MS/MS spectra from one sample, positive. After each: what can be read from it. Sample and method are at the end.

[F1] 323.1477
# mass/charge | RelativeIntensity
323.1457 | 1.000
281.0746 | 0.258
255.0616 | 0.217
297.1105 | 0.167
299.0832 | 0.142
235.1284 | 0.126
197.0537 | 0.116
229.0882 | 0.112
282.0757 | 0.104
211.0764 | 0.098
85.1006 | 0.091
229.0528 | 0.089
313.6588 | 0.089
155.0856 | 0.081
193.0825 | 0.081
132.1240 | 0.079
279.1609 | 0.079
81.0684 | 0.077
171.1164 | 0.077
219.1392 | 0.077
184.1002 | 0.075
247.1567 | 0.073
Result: Low-mass fragments fit 171.1164 C13H15+, 155.0856 C12H11+, 85.1006 C6H13+. No confident formula. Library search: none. RT = 592 s

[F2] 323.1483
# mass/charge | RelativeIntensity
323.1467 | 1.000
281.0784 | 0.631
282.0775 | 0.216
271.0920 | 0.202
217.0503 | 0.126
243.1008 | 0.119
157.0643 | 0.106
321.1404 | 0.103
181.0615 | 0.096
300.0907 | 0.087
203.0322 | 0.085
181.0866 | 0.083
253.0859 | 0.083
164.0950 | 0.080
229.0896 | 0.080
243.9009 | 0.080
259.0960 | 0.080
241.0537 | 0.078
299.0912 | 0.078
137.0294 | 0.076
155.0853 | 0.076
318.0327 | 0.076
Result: Low-mass fragments fit 155.0853 C12H11+. No confident formula. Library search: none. RT = 603 s

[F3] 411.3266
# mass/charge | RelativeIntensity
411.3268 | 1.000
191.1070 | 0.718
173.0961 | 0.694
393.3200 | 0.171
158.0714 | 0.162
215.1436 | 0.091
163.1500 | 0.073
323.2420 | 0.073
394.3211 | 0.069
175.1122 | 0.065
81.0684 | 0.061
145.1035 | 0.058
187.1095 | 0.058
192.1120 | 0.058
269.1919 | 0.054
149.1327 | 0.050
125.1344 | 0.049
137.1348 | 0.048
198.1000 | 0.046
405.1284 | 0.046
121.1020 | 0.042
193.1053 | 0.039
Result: The ion is C28H43O2+. This scan alone may not settle the call. (p = 0.98). RT = 602 s.
Structure candidates, most likely first: 30% Ergosterol peroxide, CC(C)C(C)C=CC(C)C1CCC2C1(C)CCC1C23C=CC2(CC(O)CCC12C)OO3 as [M+H-H2O]+; 13% (6alpha,22E)-6-Hydroxy-4,7,22-ergostatrien-3-one, CC(C)C(C)C=CC(C)C1CCC2C3=CC(O)C4=CC(=O)CCC4(C)C3CCC21C as [M+H]+; 5% cyathisterone, CC(C)C(C)C=CC(C)C1CCC2C3=CC(=O)C4CC(=O)CCC4(C)C3CCC21C as [M+H]+; 52% not listed
Fragment ions: 411.3268 = C28H43O2+ (precursor); 215.1436 = C15H19O+; 191.1070 = C12H15O2+; 175.1122 = C12H15O+; 173.0961 = C12H13O+; 149.1327 = C11H17+; 121.1020 = C9H13+

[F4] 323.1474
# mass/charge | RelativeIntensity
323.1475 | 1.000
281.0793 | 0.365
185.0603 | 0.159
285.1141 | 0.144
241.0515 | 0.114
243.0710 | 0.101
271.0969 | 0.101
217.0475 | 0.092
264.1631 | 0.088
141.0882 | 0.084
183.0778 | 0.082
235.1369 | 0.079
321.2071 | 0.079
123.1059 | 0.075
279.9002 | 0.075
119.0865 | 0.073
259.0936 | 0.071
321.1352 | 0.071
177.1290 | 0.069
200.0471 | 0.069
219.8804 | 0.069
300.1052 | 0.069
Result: No confident formula. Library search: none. RT = 604 s

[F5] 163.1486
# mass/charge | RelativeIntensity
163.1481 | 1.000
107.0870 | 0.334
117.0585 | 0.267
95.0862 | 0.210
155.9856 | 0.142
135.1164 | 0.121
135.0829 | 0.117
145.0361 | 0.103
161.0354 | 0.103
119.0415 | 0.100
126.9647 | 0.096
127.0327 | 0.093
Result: The ion is C12H19+. This scan alone may not settle the call. RT = 591 s

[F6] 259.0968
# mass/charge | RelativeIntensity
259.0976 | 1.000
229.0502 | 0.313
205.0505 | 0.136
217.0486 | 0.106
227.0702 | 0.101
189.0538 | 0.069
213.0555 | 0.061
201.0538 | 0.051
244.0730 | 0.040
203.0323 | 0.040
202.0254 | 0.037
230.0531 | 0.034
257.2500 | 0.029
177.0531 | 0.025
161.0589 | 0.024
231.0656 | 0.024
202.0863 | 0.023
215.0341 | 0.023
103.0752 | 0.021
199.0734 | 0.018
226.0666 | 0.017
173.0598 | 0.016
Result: Ion C15H15O4+, likely [M+H]+ of C15H14O4; structure open. Class: Coumarins and derivatives. (p = 0.90). RT = 595 s.
Structure candidates for C15H14O4 [M+H]+, most likely first: 24% Xanthoxyletin, COc1c2c(cc3oc(=O)ccc13)OC(C)(C)C=C2; 7% 5-Methoxyseselin, COc1cc2c(c3oc(=O)ccc13)C=CC(C)(C)O2; 69% not listed
Fragment ions: 259.0976 = C15H15O4+ (precursor); 244.0730 = C14H12O4+•; 231.0656 = C13H11O4+; 229.0502 = C13H9O4+; 227.0702 = C14H11O3+; 217.0486 = C12H9O4+; 215.0341 = C12H7O4+; 213.0555 = C13H9O3+; 202.0254 = C11H6O4+•; 201.0538 = C12H9O3+; 189.0538 = C11H9O3+; 173.0598 = C11H9O2+; 161.0589 = C10H9O2+

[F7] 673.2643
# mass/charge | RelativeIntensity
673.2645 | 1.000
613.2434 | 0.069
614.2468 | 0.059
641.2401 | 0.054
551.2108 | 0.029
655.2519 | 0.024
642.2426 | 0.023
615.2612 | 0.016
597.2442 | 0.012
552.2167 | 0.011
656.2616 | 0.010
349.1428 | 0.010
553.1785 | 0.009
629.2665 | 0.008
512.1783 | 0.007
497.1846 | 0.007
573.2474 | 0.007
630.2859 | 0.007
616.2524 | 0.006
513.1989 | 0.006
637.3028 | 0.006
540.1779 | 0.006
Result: Ion formula probably C36H42NaO11+. This scan alone may not settle the call. (p = 0.74). RT = 595 s.
Fragment ions: 673.2645 = C36H42NaO11+ (precursor); 656.2616 = C36H41NaO10+•; 655.2519 = C36H40NaO10+; 615.2612 = C36H39O9+; 614.2468 = C34H39NaO9+•; 613.2434 = C36H37O9+; 597.2442 = C34H38NaO8+; 512.1783 = C29H29NaO7+•; 349.1428 = C22H21O4+

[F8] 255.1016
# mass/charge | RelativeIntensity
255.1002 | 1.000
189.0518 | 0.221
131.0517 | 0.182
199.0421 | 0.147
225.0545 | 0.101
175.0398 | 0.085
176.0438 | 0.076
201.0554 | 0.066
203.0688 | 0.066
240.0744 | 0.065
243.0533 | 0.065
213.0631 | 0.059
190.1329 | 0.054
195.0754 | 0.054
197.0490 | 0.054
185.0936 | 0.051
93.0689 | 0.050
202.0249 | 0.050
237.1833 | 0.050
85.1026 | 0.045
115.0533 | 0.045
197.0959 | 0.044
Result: The ion is C16H15O3+. RT = 590 s

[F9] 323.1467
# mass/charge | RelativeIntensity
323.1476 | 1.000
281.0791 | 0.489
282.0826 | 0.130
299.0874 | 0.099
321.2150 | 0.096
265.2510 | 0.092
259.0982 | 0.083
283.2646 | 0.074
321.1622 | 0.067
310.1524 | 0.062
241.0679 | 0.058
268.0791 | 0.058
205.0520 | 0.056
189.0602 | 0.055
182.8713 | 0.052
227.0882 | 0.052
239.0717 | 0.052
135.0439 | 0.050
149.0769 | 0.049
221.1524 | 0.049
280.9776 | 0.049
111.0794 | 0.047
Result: No confident formula. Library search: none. RT = 607 s

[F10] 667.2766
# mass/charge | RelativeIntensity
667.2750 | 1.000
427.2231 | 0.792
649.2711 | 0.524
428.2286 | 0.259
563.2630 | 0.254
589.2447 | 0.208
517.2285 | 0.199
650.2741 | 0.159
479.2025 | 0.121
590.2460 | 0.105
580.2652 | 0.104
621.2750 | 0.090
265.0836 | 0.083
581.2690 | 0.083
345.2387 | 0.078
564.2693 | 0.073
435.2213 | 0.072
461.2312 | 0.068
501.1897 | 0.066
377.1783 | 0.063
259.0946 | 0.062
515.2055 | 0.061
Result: Ion formula probably C37H39N4O8+. This scan alone may not settle the call. RT = 589 s

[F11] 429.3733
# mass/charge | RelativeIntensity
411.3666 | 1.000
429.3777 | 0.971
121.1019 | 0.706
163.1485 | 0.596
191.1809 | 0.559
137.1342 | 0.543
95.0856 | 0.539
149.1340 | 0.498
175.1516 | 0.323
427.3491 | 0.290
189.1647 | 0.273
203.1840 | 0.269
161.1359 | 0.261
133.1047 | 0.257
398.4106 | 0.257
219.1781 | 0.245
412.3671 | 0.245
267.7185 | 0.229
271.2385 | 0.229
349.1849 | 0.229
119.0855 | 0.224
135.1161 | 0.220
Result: Low-mass fragments fit 163.1485 C12H19+, 135.1161 C10H15+, 119.0855 C9H11+, 95.0856 C7H11+. No confident formula. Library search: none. RT = 605 s

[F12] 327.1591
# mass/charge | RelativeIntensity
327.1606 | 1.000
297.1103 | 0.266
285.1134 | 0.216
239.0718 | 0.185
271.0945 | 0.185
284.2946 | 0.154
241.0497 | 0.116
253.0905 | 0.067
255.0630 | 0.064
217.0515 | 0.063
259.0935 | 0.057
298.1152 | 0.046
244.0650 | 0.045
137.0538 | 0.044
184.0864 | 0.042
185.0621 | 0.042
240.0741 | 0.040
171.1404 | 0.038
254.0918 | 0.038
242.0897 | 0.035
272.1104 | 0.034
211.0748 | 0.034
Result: Ion C20H23O4+, likely [M+H]+ of C20H22O4; structure open. RT = 609 s

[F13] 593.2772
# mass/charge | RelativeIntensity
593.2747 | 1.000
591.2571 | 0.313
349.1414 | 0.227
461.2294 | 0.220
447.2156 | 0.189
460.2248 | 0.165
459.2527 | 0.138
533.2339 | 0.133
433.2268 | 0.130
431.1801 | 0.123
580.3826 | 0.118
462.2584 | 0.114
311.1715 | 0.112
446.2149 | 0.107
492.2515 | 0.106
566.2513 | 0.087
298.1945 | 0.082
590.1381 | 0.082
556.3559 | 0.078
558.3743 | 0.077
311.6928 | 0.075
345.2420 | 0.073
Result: Ion formula probably C35H37N4O5+. This scan alone may not settle the call. RT = 592 s

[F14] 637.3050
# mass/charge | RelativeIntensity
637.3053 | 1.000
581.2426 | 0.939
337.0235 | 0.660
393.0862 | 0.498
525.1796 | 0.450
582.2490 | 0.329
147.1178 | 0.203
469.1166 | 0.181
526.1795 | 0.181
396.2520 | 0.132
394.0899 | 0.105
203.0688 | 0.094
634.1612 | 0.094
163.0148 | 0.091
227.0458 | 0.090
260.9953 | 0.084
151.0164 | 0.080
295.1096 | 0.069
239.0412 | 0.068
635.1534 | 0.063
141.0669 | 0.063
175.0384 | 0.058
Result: Ion formula probably C33H51O8P2+. (p = 0.58). RT = 593 s.
Structure candidates for C33H50O8P2 [M+H]+, most likely first: 47% CC(C)(C)c1ccc(OP2(=O)OCC3(CO2)COP(=O)(Oc2ccc(C(C)(C)C)cc2C(C)(C)C)OC3)c(C(C)(C)C)c1; 53% not listed
Fragment ions: 637.3053 = C33H51O8P2+ (precursor); 581.2426 = C29H43O8P2+; 525.1796 = C25H35O8P2+; 469.1166 = C21H27O8P2+; 393.0862 = C15H23O8P2+; 337.0235 = C11H15O8P2+; 295.1096 = C15H20O4P+; 227.0458 = C10H12O4P+; 175.0384 = C10H7O3+; 163.0148 = C5H8O4P+; 151.0164 = C4H8O4P+; 141.0669 = C4H14O3P+

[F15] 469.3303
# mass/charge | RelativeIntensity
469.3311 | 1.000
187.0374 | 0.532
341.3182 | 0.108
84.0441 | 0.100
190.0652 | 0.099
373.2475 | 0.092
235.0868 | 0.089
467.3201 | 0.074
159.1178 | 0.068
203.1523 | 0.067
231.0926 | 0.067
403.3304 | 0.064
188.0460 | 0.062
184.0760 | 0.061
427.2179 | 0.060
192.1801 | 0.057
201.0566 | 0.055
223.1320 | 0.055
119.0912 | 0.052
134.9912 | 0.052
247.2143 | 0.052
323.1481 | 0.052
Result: Ion formula probably C30H45O4+. This scan alone may not settle the call. RT = 601 s

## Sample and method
Organism or sample type: Citrus sinensis
Mass spectrometer: maXis 4G
Preparation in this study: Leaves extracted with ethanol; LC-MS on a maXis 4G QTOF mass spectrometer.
Extract: ethanol
Material: leaf
Method: maXis 4G LC-MS
Dataset: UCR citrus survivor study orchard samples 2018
